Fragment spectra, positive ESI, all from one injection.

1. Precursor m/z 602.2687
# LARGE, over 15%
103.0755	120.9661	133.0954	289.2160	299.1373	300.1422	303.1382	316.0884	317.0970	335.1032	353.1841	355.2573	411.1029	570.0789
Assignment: By mass alone: 133.0954 C5H13N2O2+, 103.0755 C5H11O2+. Observed at 9.5 min.

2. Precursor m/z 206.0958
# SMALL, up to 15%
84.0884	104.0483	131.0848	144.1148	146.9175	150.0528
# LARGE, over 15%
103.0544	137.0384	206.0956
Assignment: C15H12N+; most likely C15H11N as [M+H]+. No structure assigned. (p = 0.73). Observed at 9.6 min.
Fragment ions: m/z 103.0544 C8H7+ | m/z 104.0483 C7H6N+ | m/z 206.0956 C15H12N+ precursor
Structure candidates, most likely first: 0.12 2-phenylisoquinolin-2-ium, c1ccc(-[n+]2ccc3ccccc3c2)cc1 as [M]+ | 0.03 3-phenylcyclohepta[c]pyrrole, c1ccc(-c2ncc3cccccc2-3)cc1 as [M+H]+ | 0.85 something else

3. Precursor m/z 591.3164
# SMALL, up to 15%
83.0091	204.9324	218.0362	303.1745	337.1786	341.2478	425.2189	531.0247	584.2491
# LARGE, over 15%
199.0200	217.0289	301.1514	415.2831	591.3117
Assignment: C30H48NaO10+; most likely C30H48O10 as [M+Na]+. No structure assigned. (p = 0.71). Observed at 9.6 min.
Fragment ions: m/z 83.0091 C2H4NaO2+ | m/z 199.0200 C6H8NaO6+ | m/z 341.2478 C23H33O2+ | m/z 415.2831 C26H39O4+ | m/z 591.3117 C30H48NaO10+ precursor
Structure candidates for C30H48O10 [M+Na]+, most likely first: 0.08 chenodeoxycholoyl-24-O-(beta-glucuronate), CC(CCC(=O)OC1OC(C(=O)O)C(O)C(O)C1O)C1CCC2C3C(O)CC4CC(O)CCC4(C)C3CCC12C | 0.03 hyodeoxycholoyl-24-O-(beta-glucuronate), CC(CCC(=O)OC1OC(C(=O)O)C(O)C(O)C1O)C1CCC2C3CC(O)C4CC(O)CCC4(C)C3CCC12C | 0.89 something else

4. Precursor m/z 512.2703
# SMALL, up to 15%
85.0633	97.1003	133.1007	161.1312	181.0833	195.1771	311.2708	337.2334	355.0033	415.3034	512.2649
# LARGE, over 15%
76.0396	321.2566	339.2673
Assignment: By mass alone: 161.1312 C12H17+, 133.1007 C10H13+, 97.1003 C7H13+, 76.0396 C2H6NO2+. Observed at 9.6 min.

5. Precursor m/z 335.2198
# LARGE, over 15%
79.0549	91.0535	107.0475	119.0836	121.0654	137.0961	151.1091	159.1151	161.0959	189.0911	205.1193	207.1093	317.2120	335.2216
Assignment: Best ion formula, uncertain: C20H31O4+. (p = 0.59). Observed at 9.6 min.
Fragment ions: m/z 79.0549 C6H7+ | m/z 91.0535 C7H7+ | m/z 107.0475 C7H7O+ | m/z 137.0961 C9H13O+ | m/z 159.1151 C12H15+ | m/z 161.0959 C11H13O+ | m/z 189.0911 C12H13O2+ | m/z 335.2216 C20H31O4+ precursor

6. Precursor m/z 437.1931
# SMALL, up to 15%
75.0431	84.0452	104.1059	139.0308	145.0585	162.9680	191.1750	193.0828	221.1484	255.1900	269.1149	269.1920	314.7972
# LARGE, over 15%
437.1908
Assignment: By mass alone: 104.1059 C5H14NO+, 75.0431 C3H7O2+. Possible markers: 104.1059 (choline). Observed at 9.6 min.

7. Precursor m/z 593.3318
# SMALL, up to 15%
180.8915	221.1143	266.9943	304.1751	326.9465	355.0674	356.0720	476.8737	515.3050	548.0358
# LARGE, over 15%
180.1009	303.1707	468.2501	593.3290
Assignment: [M+H]+ of C33H44N4O6; best candidate, uncertain: Urobilinogen, CCC1=C(C)C(Cc2[nH]c(Cc3[nH]c(CC4NC(=O)C(C)=C4CC)c(C)c3CCC(=O)O)c(CCC(=O)O)c2C)NC1=O. Class: Tetrapyrroles and derivatives. (p = 0.67). Observed at 9.6 min.
Fragment ions: m/z 180.1009 C10H14NO2+ | m/z 355.0674 C16H11N4O6+ | m/z 515.3050 C29H43N2O6+ | m/z 593.3290 C33H45N4O6+ precursor
Structure candidates for C33H44N4O6 [M+H]+, most likely first: 0.67 Urobilinogen, CCC1=C(C)C(Cc2[nH]c(Cc3[nH]c(CC4NC(=O)C(C)=C4CC)c(C)c3CCC(=O)O)c(CCC(=O)O)c2C)NC1=O | 0.06 CCC1=C(C)C(Cc2[nH]c(Cc3[nH]c(CC4NC(=O)C(CC)=C4C)c(C)c3CCC(=O)O)c(CCC(=O)O)c2C)NC1=O | 0.27 something else

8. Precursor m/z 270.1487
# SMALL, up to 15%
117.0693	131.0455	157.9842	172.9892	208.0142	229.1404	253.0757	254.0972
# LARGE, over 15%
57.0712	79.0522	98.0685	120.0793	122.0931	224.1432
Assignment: C17H20NO2+; most likely C17H19NO2 as [M+H]+. No structure assigned. Observed at 9.7 min.

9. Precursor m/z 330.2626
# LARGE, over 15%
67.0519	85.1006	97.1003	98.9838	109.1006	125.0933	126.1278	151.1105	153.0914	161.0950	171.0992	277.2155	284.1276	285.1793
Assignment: By mass alone: 126.1278 C8H16N+, 109.1006 C8H13+, 97.1003 C7H13+, 85.1006 C6H13+. Observed at 9.7 min.

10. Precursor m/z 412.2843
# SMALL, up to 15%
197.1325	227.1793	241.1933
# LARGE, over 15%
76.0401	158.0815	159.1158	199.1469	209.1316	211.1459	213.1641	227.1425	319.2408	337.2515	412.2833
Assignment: C26H38NO3+; most likely C26H41NO5 as [M+H-2H2O]+. No structure assigned. (p = 0.87). Observed at 9.8 min.
Fragment ions: m/z 159.1158 C12H15+ | m/z 197.1325 C15H17+ | m/z 199.1469 C15H19+ | m/z 209.1316 C16H17+ | m/z 211.1459 C16H19+ | m/z 213.1641 C16H21+ | m/z 227.1425 C16H19O+ | m/z 227.1793 C17H23+ | m/z 241.1933 C18H25+ | m/z 319.2408 C24H31+ | m/z 337.2515 C24H33O+ | m/z 412.2833 C26H38NO3+ precursor

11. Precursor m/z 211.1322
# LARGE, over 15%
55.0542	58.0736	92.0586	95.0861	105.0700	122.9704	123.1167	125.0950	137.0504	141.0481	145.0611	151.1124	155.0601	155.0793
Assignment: Best ion formula, uncertain: C12H19O3+. Much of the strong signal is not assigned to this ion. Observed at 9.8 min.

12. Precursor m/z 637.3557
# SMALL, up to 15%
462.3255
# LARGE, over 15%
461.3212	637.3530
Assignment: Best ion formula, uncertain: C32H54NaO11+. Class: Steroids and steroid derivatives. (p = 0.89). Observed at 9.9 min.
Fragment ions: m/z 461.3212 C26H46NaO5+ | m/z 637.3530 C32H54NaO11+ precursor

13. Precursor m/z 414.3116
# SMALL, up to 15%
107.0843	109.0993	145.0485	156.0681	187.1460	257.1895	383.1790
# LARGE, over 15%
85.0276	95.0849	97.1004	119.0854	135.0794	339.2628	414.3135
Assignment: Tentative formulas, best first: C25H40N3O2+ (72% of fragment height). By mass alone: 119.0854 C9H11+, 97.1004 C7H13+, 95.0849 C7H11+, 85.0276 C4H5O2+. Observed at 9.9 min.

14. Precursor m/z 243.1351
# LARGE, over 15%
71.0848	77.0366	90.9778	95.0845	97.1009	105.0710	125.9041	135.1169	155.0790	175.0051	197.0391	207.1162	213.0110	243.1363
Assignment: By mass alone: 135.1169 C10H15+, 97.1009 C7H13+, 95.0845 C7H11+, 71.0848 C5H11+. Observed at 9.9 min.

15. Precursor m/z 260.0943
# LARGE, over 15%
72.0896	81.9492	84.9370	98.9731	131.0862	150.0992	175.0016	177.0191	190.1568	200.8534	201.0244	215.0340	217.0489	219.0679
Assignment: Mass differences fit C2H7N to 215.0340. Observed at 9.9 min.

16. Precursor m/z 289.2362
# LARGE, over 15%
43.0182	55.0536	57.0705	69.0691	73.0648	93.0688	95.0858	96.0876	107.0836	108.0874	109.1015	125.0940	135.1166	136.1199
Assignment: By mass alone: 69.0691 C5H9+, 57.0705 C4H9+, 55.0536 C4H7+, 43.0182 C2H3O+. Observed at 9.9 min.

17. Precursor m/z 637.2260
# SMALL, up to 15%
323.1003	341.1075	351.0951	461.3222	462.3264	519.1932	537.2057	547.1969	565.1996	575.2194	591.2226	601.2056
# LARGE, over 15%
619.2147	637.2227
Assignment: C33H34N4NaO8+; most likely C33H34N4O8 as [M+Na]+. No structure assigned. This ion alone may not settle the call. (p = 0.82). Observed at 10.0 min.
Fragment ions: m/z 537.2057 C29H30N4NaO5+ | m/z 547.1969 C32H27N4O5+ | m/z 565.1996 C30H30N4NaO6+ | m/z 619.2147 C33H32N4NaO7+ | m/z 637.2227 C33H34N4NaO8+ precursor

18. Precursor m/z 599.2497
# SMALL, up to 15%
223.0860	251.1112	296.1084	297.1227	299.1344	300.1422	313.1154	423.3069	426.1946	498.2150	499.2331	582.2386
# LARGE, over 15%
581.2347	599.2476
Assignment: Best ion formula, uncertain: C33H35N4O7+. (p = 0.82). Observed at 10.0 min.
Fragment ions: m/z 223.0860 C14H11N2O+ | m/z 296.1084 C12H16N4O5+• | m/z 297.1227 C17H17N2O3+ | m/z 299.1344 C12H19N4O5+ | m/z 300.1422 C14H22NO6+ | m/z 313.1154 C17H17N2O4+ | m/z 426.1946 C30H24N3+ | m/z 498.2150 C30H30N2O5+• | m/z 499.2331 C29H31N4O4+ | m/z 581.2347 C33H33N4O6+ | m/z 599.2476 C33H35N4O7+ precursor

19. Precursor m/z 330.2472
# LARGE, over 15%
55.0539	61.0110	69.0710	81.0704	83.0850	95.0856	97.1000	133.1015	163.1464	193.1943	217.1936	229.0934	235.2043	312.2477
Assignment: Tentative formulas, best first: C18H36NO2S+ (72% of fragment height). By mass alone: 97.1000 C7H13+, 95.0856 C7H11+, 83.0850 C6H11+, 81.0704 C6H9+, 55.0539 C4H7+. Observed at 10.0 min.

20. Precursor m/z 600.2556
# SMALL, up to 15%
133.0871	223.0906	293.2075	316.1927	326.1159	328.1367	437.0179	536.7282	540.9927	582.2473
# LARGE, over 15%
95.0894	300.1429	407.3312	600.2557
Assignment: Best ion formula, uncertain: C33H35N4O7+. What was isolated is the M+1 isotope of that ion. Observed at 10.0 min.

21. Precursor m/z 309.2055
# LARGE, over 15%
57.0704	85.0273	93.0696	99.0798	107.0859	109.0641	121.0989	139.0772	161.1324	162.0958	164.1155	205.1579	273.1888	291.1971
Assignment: Composition C18H29O4+; not identified further. Observed at 10.1 min.

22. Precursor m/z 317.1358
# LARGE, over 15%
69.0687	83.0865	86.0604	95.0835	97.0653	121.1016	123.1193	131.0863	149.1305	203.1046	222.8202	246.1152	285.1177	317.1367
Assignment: By mass alone: 121.1016 C9H13+, 97.0653 C6H9O+, 86.0604 C4H8NO+, 69.0687 C5H9+. Observed at 10.1 min.

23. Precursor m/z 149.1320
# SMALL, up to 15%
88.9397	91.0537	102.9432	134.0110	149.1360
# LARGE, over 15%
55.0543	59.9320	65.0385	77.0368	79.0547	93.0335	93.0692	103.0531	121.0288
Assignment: Best ion formula, uncertain: C11H17+. This ion alone may not settle the call. Much of the strong signal is not assigned to this ion. Observed at 10.1 min.

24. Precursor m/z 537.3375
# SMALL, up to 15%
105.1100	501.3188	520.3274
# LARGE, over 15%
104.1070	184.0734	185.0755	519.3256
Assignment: Mass differences fit H2O to 519.3256. By mass alone: 104.1070 C5H14NO+. Possible markers: 104.1070 (choline). Observed at 10.1 min.

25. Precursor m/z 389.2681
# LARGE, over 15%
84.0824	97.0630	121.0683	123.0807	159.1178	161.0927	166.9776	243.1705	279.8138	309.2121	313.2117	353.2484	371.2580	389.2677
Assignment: By mass alone: 123.0807 C8H11O+. Observed at 10.1 min.

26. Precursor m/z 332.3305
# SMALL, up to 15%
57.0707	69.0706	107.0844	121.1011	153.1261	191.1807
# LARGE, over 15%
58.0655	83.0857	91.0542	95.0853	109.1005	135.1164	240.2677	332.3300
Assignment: Best ion formula, uncertain: C23H42N+. (p = 0.69). Observed at 10.1 min.
Fragment ions: m/z 57.0707 C4H9+ | m/z 58.0655 C3H8N+ | m/z 69.0706 C5H9+ | m/z 83.0857 C6H11+ | m/z 91.0542 C7H7+ | m/z 95.0853 C7H11+ | m/z 107.0844 C8H11+ | m/z 109.1005 C8H13+ | m/z 121.1011 C9H13+ | m/z 135.1164 C10H15+ | m/z 240.2677 C16H34N+ | m/z 332.3300 C23H42N+ precursor
Structure candidates for C23H42N [M]+, most likely first: 0.10 Benzyl-dimethyl-tetradecylammonium, CCCCCCCCCCCCCC[N+](C)(C)Cc1ccccc1 | 0.90 something else

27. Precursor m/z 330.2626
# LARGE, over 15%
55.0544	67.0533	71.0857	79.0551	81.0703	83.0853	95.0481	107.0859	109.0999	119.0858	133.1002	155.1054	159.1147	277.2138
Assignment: Best ion formula, uncertain: C18H36NO4+. (p = 0.87). Observed at 10.2 min.
Fragment ions: m/z 55.0544 C4H7+ | m/z 67.0533 C5H7+ | m/z 71.0857 C5H11+ | m/z 81.0703 C6H9+ | m/z 83.0853 C6H11+ | m/z 95.0481 C6H7O+ | m/z 107.0859 C8H11+ | m/z 109.0999 C8H13+ | m/z 119.0858 C9H11+ | m/z 133.1002 C10H13+ | m/z 155.1054 C9H15O2+ | m/z 159.1147 C12H15+ | m/z 277.2138 C18H29O2+

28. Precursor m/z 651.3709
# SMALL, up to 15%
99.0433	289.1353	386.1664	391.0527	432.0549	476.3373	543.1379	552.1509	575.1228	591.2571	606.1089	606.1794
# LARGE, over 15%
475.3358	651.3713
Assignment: Best ion formula, uncertain: C33H56NaO11+. Class: Steroids and steroid derivatives. (p = 0.60). Observed at 10.2 min.
Fragment ions: m/z 99.0433 C5H7O2+ | m/z 475.3358 C27H48NaO5+ | m/z 651.3713 C33H56NaO11+ precursor

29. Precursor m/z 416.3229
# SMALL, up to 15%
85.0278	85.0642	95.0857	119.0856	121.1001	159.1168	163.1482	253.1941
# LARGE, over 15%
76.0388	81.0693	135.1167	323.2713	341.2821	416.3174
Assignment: By mass alone: 163.1482 C12H19+, 159.1168 C12H15+, 135.1167 C10H15+, 121.1001 C9H13+, 119.0856 C9H11+, 95.0857 C7H11+, 85.0278 C4H5O2+, 81.0693 C6H9+, 76.0388 C2H6NO2+. Observed at 10.2 min.

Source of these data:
Organism or sample type: Homo sapiens
Instrument: 6545 Q-TOF LC/MS
Method: reversed-phase LC
Dose: 5 uL injection
Dataset: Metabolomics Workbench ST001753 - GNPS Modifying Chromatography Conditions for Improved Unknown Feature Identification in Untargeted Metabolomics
Tags: GNPS
